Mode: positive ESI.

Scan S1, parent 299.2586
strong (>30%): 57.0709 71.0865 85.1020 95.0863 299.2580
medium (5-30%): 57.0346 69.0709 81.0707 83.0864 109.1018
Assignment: By mass alone: 109.1018 C8H13+, 95.0863 C7H11+, 85.1020 C6H13+, 83.0864 C6H11+, 81.0707 C6H9+, 71.0865 C5H11+, 69.0709 C5H9+. Elutes at 72.9 min.

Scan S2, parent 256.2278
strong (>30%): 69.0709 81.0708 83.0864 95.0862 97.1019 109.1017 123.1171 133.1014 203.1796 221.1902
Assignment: Likely formula C15H26O2 ([M+NH4]+, ion C15H30NO2+). Elutes at 72.9 min.
Peak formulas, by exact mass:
  m/z 69.0709 C5H9+
  m/z 81.0708 C6H9+
  m/z 83.0864 C6H11+
  m/z 95.0862 C7H11+
  m/z 97.1019 C7H13+
  m/z 109.1017 C8H13+
  m/z 123.1171 C9H15+
  m/z 133.1014 C10H13+

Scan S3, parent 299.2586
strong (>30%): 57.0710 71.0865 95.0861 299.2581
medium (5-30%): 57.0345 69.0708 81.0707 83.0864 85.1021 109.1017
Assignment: Probably MG 15:0, C18H36O4, as [M+H-H2O]+. Elutes at 72.9 min.
Peak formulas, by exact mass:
  m/z 57.0345 C3H5O+
  m/z 57.0710 C4H9+
  m/z 69.0708 C5H9+
  m/z 71.0865 C5H11+
  m/z 81.0707 C6H9+
  m/z 83.0864 C6H11+
  m/z 85.1021 C6H13+
  m/z 95.0861 C7H11+
  m/z 109.1017 C8H13+
  m/z 299.2581 C18H35O3+ (precursor)

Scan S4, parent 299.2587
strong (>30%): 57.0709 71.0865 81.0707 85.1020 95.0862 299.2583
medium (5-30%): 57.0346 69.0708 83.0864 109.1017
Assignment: Probably MG 15:0, C18H36O4, as [M+H-H2O]+. Elutes at 73.0 min.
Peak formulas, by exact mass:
  m/z 57.0346 C3H5O+
  m/z 57.0709 C4H9+
  m/z 69.0708 C5H9+
  m/z 71.0865 C5H11+
  m/z 81.0707 C6H9+
  m/z 83.0864 C6H11+
  m/z 85.1020 C6H13+
  m/z 95.0862 C7H11+
  m/z 109.1017 C8H13+
  m/z 299.2583 C18H35O3+ (precursor)

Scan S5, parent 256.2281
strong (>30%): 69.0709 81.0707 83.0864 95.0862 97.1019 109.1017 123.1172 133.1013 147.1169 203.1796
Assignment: Likely formula C15H26O2 ([M+NH4]+, ion C15H30NO2+). Elutes at 73.0 min.
Peak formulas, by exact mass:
  m/z 69.0709 C5H9+
  m/z 81.0707 C6H9+
  m/z 83.0864 C6H11+
  m/z 95.0862 C7H11+
  m/z 97.1019 C7H13+
  m/z 109.1017 C8H13+
  m/z 123.1172 C9H15+
  m/z 133.1013 C10H13+

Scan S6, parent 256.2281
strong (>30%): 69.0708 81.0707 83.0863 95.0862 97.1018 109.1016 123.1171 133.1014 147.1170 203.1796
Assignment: Likely formula C15H26O2 ([M+NH4]+, ion C15H30NO2+). Elutes at 73.0 min.
Peak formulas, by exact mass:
  m/z 69.0708 C5H9+
  m/z 81.0707 C6H9+
  m/z 83.0863 C6H11+
  m/z 95.0862 C7H11+
  m/z 97.1018 C7H13+
  m/z 109.1016 C8H13+
  m/z 123.1171 C9H15+
  m/z 133.1014 C10H13+

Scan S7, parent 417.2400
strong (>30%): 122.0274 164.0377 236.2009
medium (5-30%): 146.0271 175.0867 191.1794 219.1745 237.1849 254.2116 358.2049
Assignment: No annotation. Elutes at 73.1 min.

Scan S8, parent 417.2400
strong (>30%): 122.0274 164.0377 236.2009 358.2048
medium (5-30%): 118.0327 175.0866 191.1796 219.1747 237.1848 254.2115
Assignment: No confident match or formula. Elutes at 73.1 min.

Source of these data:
Organism: Streptomyces coelicolor
Mass spectrometer: Diones UltiMate 3000
Preparation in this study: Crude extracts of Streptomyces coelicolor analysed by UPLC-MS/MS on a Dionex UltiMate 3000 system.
Dataset: Streptomyces data August 2019
Tags: Streptomyces
